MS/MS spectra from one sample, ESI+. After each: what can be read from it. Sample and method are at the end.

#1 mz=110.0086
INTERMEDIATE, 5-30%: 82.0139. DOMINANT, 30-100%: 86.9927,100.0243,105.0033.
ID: Reads as magnesium adduct ion (MgC3H4NO2+). (p = 0.96). Retention 20 s.

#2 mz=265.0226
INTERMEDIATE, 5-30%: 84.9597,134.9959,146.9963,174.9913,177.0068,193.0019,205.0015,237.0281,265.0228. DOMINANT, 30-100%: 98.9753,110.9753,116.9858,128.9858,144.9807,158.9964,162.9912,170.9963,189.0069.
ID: Reads as calcium adduct ion (CaC7H13O8+). (p = 0.97). Retention 21 s.

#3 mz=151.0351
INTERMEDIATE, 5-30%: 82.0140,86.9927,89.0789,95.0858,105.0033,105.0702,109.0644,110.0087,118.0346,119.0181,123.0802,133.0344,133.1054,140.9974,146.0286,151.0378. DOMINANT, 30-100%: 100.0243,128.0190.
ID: Reads as magnesium adduct ion (MgC5H7N2O2+). (p = 0.79). Retention 22 s.

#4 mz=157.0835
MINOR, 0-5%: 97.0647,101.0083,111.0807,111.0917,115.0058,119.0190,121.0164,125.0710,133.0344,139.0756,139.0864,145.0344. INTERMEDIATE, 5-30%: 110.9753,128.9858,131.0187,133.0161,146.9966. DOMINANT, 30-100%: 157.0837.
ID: By mass alone: 125.0710 C6H9N2O+, 111.0917 C6H11N2+. Retention 22 s.

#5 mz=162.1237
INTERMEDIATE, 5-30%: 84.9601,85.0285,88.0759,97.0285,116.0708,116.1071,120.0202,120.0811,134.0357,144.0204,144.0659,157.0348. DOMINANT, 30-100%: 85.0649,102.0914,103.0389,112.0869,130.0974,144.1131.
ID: Best ion formula, uncertain: C6H16N3O2+. (p = 0.64). Retention 22 s.
Assigned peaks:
- 144.1131: C6H14N3O+ loss of H2O
- 130.0974: C5H12N3O+ loss of CH4O
- 116.0708: C5H10NO2+ loss of CH6N2
- 112.0869: C5H10N3+ loss of CH6O2
- 102.0914: C5H12NO+ loss of CH4N2O
- 88.0759: C4H10NO+ loss of C2H6N2O
- 85.0649: C5H9O+ loss of CH7N3O
- 85.0285: C4H5O2+ loss of C2H11N3

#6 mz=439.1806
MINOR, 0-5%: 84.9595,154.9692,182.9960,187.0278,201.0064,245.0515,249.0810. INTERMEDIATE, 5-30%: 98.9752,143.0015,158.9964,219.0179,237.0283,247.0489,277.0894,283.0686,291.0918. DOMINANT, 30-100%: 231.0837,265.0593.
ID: Best ion formula, uncertain: C18H31O12+. Another ion of the same compound would help confirm this. Much of the strong signal is not assigned to this ion. Retention 23 s.

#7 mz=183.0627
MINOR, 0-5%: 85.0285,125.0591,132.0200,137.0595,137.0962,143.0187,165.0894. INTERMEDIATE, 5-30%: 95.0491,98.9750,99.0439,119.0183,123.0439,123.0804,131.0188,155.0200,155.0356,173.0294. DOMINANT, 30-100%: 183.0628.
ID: Best ion formula, uncertain: C7H12NaO4+. Another ion of the same compound would help confirm this. Retention 24 s.

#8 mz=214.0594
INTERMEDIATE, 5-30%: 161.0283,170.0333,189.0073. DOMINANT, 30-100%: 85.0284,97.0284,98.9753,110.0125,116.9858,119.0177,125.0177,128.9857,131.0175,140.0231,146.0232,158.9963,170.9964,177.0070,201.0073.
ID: By mass alone: 97.0284 C5H5O2+, 85.0284 C4H5O2+. Retention 24 s.

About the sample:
Source given for the study: Homo sapiens
Mass spectrometer: Q Exactive
Study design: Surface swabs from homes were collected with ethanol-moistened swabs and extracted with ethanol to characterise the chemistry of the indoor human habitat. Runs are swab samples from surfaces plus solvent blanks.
Material: surface swab
Extract: ethanol
Setting: house
Dataset: Homechem LCMS data
MassIVE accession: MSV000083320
